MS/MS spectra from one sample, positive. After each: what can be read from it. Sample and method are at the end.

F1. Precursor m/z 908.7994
311.2703 73 C23H35+
561.6128 65
565.6569 46
574.5303 40 C41H68N+
575.4895 96
577.6130 51
579.5833 179 C42H75+
580.6120 73
587.6213 68
589.6213 53
592.6050 39
593.6016 275 C43H77+
601.6180 54
602.5913 67
603.5967 183
604.6154 52
607.5345 66
608.5980 45
617.5564 104
621.6068 51
622.6599 94
623.5852 249
624.5601 140
625.5911 999 C43H77O2+
626.5575 566 C42H74O3+•
627.5723 68
635.5697 198 C44H75O2+
649.6876 49
650.5815 192 C44H76NO2+
651.5563 335 C43H73NO3+•
652.6352 130 C45H82NO+
855.7913 74
873.9457 60
889.9344 76
890.9552 190
891.8853 334
Identity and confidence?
Tentative composition C59H106NO5+. Confidence 0.56. tR 70.5 min.

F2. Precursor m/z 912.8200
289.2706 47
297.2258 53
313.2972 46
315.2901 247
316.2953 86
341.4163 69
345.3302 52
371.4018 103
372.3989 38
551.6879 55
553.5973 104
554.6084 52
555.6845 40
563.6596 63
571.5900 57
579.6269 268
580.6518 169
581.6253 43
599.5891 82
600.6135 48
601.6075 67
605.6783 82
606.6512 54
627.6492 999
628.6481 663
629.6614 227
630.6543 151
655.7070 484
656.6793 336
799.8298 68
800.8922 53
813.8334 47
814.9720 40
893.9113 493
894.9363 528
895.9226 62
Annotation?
Tentative composition C59H108NO5+. The selected precursor is its M+2 isotope peak. tR 71.1 min.

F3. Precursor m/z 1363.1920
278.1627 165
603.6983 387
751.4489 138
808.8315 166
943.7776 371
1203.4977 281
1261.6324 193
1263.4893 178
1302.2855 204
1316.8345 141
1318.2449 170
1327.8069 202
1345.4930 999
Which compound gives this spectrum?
Tentative composition C94H156NO4+. This ion alone may not settle the call. tR 71.3 min.

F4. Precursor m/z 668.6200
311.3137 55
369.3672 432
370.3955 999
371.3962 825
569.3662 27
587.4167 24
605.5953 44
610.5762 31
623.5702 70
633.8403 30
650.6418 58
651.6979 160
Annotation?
Tentative composition C45H80NO2+. The selected precursor is its M+2 isotope peak. tR 71.8 min.

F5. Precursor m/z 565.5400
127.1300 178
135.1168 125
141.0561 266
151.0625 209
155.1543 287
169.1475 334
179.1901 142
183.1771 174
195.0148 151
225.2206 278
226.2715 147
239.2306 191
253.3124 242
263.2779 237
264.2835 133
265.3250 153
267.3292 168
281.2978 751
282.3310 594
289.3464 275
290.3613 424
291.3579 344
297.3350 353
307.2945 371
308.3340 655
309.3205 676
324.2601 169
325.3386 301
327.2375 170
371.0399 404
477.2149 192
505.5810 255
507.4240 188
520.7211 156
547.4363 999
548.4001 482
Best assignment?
Low-mass fragments fit 155.1543 C9H19N2+, 135.1168 C10H15+. No confident formula. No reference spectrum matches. tR 72.0 min.

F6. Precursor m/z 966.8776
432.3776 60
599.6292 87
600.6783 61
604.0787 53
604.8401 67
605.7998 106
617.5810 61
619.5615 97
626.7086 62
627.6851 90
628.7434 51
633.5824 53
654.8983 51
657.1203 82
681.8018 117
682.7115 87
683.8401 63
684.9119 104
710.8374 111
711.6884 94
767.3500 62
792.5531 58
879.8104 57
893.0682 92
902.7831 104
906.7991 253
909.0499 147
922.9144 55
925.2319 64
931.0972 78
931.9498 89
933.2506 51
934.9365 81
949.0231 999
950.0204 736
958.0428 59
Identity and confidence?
Tentative composition C63H116NO5+. This ion alone may not settle the call. tR 72.6 min.

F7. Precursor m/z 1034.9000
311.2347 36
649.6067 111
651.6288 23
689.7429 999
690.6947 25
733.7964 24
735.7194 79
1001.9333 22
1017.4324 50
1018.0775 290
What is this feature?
Tentative composition C67H120NO6+. A better scan would help confirm this. tR 72.6 min.

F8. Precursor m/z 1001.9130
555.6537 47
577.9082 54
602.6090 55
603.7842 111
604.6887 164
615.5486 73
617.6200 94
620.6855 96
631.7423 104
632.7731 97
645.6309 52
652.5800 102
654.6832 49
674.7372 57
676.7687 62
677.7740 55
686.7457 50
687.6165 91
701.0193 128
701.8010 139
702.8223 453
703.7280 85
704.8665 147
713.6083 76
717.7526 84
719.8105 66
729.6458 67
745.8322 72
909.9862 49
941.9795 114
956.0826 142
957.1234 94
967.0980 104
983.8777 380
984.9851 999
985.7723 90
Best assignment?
Tentative composition C63H121N2O6+. This ion alone may not settle the call. tR 72.9 min.

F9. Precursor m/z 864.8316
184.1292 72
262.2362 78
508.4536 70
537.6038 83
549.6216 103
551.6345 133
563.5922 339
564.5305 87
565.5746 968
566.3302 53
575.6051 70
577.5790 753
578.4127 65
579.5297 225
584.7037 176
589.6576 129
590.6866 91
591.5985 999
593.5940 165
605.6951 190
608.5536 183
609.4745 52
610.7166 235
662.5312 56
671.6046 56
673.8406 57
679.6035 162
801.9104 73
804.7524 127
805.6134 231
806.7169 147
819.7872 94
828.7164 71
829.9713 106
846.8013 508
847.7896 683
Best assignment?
Tentative composition C55H110NO5+. tR 72.9 min.

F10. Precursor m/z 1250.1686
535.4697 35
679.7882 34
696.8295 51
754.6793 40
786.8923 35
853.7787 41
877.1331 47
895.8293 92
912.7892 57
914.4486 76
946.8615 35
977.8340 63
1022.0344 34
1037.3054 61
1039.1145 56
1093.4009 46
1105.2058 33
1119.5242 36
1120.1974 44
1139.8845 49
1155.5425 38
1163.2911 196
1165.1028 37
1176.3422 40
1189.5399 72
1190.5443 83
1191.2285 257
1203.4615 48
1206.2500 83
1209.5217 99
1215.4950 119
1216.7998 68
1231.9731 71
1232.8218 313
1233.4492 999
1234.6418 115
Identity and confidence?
Tentative composition C86H153O4+. This ion alone may not settle the call. Some main peaks are unassigned, so the spectrum may be mixed. tR 73.0 min.

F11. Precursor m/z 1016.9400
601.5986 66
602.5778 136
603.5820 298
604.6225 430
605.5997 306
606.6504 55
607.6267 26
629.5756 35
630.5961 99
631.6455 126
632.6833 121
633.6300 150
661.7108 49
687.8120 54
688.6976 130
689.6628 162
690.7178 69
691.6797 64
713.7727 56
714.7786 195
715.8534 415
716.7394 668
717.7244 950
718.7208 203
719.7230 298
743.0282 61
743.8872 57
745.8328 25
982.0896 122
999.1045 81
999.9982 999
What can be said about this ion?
Tentative composition C65H124NO6+. The selected precursor is its M+2 isotope peak. tR 73.4 min.

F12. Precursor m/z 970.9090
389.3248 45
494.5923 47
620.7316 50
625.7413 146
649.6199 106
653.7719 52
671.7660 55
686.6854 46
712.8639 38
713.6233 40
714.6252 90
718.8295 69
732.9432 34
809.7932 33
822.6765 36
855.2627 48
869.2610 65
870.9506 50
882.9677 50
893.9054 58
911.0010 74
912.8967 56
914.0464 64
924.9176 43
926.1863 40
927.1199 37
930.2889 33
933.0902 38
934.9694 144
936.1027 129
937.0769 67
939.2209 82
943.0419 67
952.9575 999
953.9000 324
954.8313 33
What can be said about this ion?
Tentative composition C63H120NO5+. tR 73.6 min.

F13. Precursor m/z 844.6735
184.0112 999
185.0627 31
573.5487 61
659.6702 56 C45H87O2+
745.7960 24
784.8792 38
787.0137 30
799.0038 21
808.9106 22
826.7262 280
827.8337 166
What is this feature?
Tentative composition C48H95NO8P+. Confidence 0.56. tR 74.9 min.

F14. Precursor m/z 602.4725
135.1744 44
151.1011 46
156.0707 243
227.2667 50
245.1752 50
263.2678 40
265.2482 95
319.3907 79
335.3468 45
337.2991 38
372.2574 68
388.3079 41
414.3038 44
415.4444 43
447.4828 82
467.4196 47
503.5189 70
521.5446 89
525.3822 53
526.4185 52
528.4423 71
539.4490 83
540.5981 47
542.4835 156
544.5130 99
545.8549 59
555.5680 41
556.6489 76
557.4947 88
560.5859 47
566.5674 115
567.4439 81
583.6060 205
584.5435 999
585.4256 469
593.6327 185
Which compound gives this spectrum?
Tentative composition C37H64NO5+. A better scan would help confirm this. tR 75.0 min.

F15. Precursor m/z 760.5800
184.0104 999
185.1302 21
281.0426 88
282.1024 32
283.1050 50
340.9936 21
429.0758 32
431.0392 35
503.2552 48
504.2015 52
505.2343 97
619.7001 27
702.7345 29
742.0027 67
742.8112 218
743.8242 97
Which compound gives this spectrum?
Tentative composition C42H83NO8P+. A better scan would help confirm this. tR 75.7 min.

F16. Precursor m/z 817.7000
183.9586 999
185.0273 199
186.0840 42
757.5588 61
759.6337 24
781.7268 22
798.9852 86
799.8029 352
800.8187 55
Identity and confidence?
Tentative composition C47H96N2O6P+. The selected precursor is its M+2 isotope peak. tR 75.9 min.

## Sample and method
Sample origin: Mus musculus
Instrument: LTQ Orbitrap Velos
Preparation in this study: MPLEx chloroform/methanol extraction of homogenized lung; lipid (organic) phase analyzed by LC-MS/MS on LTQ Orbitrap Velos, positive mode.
Sample metadata: method: lipidomics LC-MS/MS positive mode, LTQ Orbitrap Velos; time: 7 days; material: lung
Title: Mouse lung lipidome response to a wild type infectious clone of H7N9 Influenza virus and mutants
